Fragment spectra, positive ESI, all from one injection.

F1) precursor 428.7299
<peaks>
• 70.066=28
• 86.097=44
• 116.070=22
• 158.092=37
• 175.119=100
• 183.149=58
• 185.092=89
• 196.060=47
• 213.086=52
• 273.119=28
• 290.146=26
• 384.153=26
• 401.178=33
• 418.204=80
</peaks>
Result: Low-mass fragments fit 116.070 C5H10NO2+, 86.097 C5H12N+, 70.066 C4H8N+. RT = 3.0 min

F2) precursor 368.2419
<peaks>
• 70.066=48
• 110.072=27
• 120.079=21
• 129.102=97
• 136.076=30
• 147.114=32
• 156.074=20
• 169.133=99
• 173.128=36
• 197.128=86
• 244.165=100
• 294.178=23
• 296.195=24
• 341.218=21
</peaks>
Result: Low-mass fragments fit 70.066 C4H8N+. RT = 3.2 min

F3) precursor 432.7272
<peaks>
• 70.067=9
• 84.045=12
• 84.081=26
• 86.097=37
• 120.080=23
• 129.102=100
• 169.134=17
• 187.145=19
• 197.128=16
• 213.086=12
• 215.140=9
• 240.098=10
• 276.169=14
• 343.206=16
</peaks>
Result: Low-mass fragments fit 86.097 C5H12N+, 84.081 C5H10N+, 84.045 C4H6NO+, 70.067 C4H8N+. RT = 3.1 min

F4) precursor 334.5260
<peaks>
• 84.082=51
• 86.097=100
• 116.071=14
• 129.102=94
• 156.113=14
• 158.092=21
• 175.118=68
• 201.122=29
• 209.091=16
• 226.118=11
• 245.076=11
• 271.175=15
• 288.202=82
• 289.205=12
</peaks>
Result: Low-mass fragments fit 116.071 C5H10NO2+, 86.097 C5H12N+, 84.082 C5H10N+. RT = 3.0 min

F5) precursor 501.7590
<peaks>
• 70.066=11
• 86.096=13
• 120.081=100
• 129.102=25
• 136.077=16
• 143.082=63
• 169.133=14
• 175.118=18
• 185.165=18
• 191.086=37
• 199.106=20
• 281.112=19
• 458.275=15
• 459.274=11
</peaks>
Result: Low-mass fragments fit 86.096 C5H12N+, 70.066 C4H8N+. RT = 3.3 min

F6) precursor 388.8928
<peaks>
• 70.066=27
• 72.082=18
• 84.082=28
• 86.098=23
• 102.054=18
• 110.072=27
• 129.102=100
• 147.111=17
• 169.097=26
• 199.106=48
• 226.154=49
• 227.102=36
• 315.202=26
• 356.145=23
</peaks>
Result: Low-mass fragments fit 147.111 C6H15N2O2+, 102.054 C4H8NO2+, 84.082 C5H10N+, 72.082 C4H10N+, 70.066 C4H8N+. RT = 3.0 min

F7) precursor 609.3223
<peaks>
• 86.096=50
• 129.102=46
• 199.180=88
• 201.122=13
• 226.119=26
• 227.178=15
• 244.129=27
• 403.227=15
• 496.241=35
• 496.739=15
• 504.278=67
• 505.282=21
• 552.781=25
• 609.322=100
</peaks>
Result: Low-mass fragments fit 86.096 C5H12N+. RT = 3.1 min

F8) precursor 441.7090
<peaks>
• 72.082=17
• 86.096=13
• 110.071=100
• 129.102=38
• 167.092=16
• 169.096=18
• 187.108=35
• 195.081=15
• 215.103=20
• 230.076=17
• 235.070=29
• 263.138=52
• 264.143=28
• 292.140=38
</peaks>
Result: Low-mass fragments fit 86.096 C5H12N+, 72.082 C4H10N+. RT = 3.2 min

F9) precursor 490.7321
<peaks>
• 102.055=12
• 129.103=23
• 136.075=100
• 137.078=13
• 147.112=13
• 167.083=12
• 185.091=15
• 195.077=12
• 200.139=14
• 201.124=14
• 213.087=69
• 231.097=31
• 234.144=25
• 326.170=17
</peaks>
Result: Low-mass fragments fit 147.112 C6H15N2O2+, 102.055 C4H8NO2+. RT = 3.2 min

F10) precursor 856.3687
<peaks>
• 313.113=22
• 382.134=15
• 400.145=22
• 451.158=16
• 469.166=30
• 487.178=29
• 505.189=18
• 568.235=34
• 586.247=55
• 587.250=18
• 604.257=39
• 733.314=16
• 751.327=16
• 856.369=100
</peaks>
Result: No annotation. RT = 3.2 min

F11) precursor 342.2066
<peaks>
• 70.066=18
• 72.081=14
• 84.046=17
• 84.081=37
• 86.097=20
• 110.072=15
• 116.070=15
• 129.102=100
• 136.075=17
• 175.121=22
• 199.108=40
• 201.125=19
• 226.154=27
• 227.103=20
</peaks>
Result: Low-mass fragments fit 116.070 C5H10NO2+, 86.097 C5H12N+, 84.081 C5H10N+, 84.046 C4H6NO+, 72.081 C4H10N+, 70.066 C4H8N+. RT = 3.1 min

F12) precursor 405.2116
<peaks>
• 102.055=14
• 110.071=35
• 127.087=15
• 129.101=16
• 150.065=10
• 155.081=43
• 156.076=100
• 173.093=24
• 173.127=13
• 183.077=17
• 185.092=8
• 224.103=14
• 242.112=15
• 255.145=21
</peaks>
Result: Ion formula probably C15H29N6O7+. The call may need more than this one scan. RT = 3.0 min.
Annotated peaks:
  102.055 C4H8NO2+
  110.071 C5H8N3+
  127.087 C6H11N2O+
  155.081 C7H11N2O2+
  156.076 C6H10N3O2+
  173.093 C7H13N2O3+
  183.077 C8H11N2O3+
  185.092 C8H13N2O3+
  224.103 C10H14N3O3+

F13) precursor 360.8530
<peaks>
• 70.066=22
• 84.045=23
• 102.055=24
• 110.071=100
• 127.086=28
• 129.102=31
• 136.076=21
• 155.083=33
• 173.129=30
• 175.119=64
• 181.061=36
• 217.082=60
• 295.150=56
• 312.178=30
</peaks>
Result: Low-mass fragments fit 102.055 C4H8NO2+, 84.045 C4H6NO+, 70.066 C4H8N+. RT = 3.0 min

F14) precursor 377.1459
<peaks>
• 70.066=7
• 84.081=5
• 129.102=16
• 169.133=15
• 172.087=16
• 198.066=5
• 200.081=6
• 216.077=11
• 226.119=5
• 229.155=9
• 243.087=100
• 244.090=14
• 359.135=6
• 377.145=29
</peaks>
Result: Tentatively Riboflavin, Cc1cc2nc3c(=O)[nH]c(=O)nc-3n(CC(O)C(O)C(O)CO)c2cc1C (C17H20N4O6, [M+H]+). Class: Pteridines and derivatives. RT = 3.3 min.
Structure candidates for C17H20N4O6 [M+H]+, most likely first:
  0.68 Riboflavin, Cc1cc2nc3c(=O)[nH]c(=O)nc-3n(CC(O)C(O)C(O)CO)c2cc1C
  0.10 Cc1cc2nc3[nH]c(=O)n(CC(O)C(O)C(O)CO)c(=O)c3nc2cc1C
  0.07 Cc1cc2nc(-c3nnco3)c(=O)n(CC(O)C(O)C(O)CO)c2cc1C
  0.04 Cc1cccc2c1nc1c(=O)n(C)c(=O)nc-1n2CC(O)C(O)C(O)CO
  0.11 none of these
Annotated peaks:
  70.066 C4H8N+
  84.081 C5H10N+
  169.133 C9H17N2O+
  172.087 C10H10N3+
  198.066 C11H8N3O+
  200.081 C11H10N3O+
  216.077 C11H10N3O2+
  226.119 C10H16N3O3+
  359.135 C17H19N4O5+
  377.145 precursor

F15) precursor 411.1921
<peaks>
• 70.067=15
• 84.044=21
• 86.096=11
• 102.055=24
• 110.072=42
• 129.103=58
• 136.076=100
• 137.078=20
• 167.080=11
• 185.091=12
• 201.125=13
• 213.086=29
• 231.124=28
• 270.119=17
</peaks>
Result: Ion formula probably C23H27N2O5+. RT = 3.0 min.
Annotated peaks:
  84.044 C4H6NO+
  86.096 C5H12N+
  102.055 C4H8NO2+
  136.076 C8H10NO+
  167.080 C8H11N2O2+
  185.091 C8H13N2O3+
  201.125 C9H17N2O3+
  213.086 C9H13N2O4+
  231.124 C11H19O5+

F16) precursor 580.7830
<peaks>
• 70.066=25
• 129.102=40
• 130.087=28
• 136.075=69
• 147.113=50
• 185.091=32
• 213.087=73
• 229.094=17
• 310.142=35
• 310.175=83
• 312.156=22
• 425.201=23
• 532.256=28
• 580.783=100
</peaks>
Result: Low-mass fragments fit 70.066 C4H8N+. RT = 3.2 min

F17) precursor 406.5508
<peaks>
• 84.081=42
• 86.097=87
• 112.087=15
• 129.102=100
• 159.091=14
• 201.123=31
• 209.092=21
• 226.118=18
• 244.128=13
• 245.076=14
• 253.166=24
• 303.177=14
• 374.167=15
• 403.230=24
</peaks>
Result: Low-mass fragments fit 86.097 C5H12N+, 84.081 C5H10N+. RT = 3.1 min

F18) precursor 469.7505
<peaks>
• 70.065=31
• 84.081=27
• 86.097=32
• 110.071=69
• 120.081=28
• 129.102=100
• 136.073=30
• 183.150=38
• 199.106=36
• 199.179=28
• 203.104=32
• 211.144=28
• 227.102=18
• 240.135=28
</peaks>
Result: Low-mass fragments fit 86.097 C5H12N+, 84.081 C5H10N+, 70.065 C4H8N+. RT = 3.1 min

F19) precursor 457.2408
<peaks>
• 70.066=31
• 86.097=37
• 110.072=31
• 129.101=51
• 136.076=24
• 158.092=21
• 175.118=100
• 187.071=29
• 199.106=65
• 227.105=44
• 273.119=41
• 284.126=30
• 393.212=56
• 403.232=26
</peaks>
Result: Ion formula probably C19H33N6O7+. The call may need more than this one scan. RT = 3.1 min.
Annotated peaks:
  70.066 C4H8N+
  86.097 C5H12N+
  110.072 C5H8N3+
  136.076 C8H10NO+
  158.092 C6H12N3O2+
  175.118 C6H15N4O2+
  273.119 C10H17N4O5+
  403.232 C16H31N6O6+

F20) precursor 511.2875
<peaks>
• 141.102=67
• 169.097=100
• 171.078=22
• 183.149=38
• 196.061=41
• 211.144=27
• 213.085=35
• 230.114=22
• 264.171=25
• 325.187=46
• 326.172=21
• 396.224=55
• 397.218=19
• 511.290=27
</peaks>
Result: C23H39N6O7+; most likely C23H38N6O7 as [M+H]+. No structure assigned. RT = 2.8 min.
Structure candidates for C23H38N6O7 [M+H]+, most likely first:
  0.17 CC(C)CC(NC(=O)C1CCCN1C(=O)C(C)N)C(=O)NC(CC(N)=O)C(=O)N1CCCC1C(=O)O (in silico)
  0.83 none of these
Annotated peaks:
  141.102 C7H13N2O+
  169.097 C8H13N2O2+
  171.078 C7H11N2O3+
  183.149 C10H19N2O+
  211.144 C11H19N2O2+
  230.114 C9H16N3O4+
  264.171 C14H22N3O2+
  325.187 C15H25N4O4+
  326.172 C15H24N3O5+
  396.224 C18H30N5O5+
  397.218 C17H29N6O5+
  511.290 precursor

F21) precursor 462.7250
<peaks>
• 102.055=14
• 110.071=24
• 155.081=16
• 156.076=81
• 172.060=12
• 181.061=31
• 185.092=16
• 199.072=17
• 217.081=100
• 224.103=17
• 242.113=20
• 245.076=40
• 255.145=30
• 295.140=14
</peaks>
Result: Low-mass fragments fit 102.055 C4H8NO2+. RT = 3.1 min

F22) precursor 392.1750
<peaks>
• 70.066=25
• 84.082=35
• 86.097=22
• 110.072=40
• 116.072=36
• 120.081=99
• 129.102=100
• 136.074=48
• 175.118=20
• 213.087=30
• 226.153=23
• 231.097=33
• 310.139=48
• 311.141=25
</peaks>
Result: Low-mass fragments fit 116.072 C5H10NO2+, 86.097 C5H12N+, 84.082 C5H10N+, 70.066 C4H8N+. RT = 3.1 min

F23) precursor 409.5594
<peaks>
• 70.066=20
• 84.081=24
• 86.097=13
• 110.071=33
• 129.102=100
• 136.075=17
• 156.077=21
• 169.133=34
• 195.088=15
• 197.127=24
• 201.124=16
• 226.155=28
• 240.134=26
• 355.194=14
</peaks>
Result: Low-mass fragments fit 86.097 C5H12N+, 84.081 C5H10N+, 70.066 C4H8N+. RT = 3.2 min

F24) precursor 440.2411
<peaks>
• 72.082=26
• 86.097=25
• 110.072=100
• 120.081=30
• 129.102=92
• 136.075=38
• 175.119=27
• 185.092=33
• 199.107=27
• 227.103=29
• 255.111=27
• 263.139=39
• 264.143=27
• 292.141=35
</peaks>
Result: Low-mass fragments fit 86.097 C5H12N+, 72.082 C4H10N+. RT = 3.2 min

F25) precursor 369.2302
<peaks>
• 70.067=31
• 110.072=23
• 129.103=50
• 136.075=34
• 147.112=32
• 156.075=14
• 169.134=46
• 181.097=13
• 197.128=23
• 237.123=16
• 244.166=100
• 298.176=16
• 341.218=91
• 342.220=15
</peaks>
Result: Low-mass fragments fit 147.112 C6H15N2O2+, 70.067 C4H8N+. RT = 2.9 min

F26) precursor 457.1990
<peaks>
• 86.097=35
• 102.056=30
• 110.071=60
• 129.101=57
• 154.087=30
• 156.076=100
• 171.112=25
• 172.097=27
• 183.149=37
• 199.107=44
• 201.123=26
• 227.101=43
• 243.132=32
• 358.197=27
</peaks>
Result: Low-mass fragments fit 102.056 C4H8NO2+, 86.097 C5H12N+. RT = 3.2 min

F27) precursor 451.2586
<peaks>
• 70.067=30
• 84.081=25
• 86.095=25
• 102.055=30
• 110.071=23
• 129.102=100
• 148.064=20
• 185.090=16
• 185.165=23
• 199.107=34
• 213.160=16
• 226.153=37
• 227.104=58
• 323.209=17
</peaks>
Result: Low-mass fragments fit 102.055 C4H8NO2+, 86.095 C5H12N+, 84.081 C5H10N+. RT = 3.2 min

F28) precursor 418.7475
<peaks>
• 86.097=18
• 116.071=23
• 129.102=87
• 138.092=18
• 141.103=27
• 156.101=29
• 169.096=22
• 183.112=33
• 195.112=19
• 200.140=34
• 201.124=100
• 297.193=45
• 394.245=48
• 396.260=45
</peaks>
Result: Low-mass fragments fit 116.071 C5H10NO2+, 86.097 C5H12N+. RT = 3.2 min

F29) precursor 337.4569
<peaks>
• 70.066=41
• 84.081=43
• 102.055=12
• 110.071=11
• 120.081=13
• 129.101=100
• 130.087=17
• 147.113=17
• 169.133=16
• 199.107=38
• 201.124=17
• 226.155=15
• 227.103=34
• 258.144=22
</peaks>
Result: Low-mass fragments fit 102.055 C4H8NO2+, 84.081 C5H10N+, 70.066 C4H8N+. RT = 3.1 min

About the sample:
Source given for the study: food metagenome
Mass spectrometer: maXis
Preparation in this study: Ethanol extraction (FoodOmics protocol); C18 reversed-phase UHPLC; Bruker maXis Impact qTOF, positive polarity, MS and MS/MS.
Study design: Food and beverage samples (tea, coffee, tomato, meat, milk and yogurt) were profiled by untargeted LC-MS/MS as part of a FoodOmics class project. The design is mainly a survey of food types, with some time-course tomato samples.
Extract: ethanol
Method: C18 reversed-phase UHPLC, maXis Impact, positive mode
Material: beef
Dataset: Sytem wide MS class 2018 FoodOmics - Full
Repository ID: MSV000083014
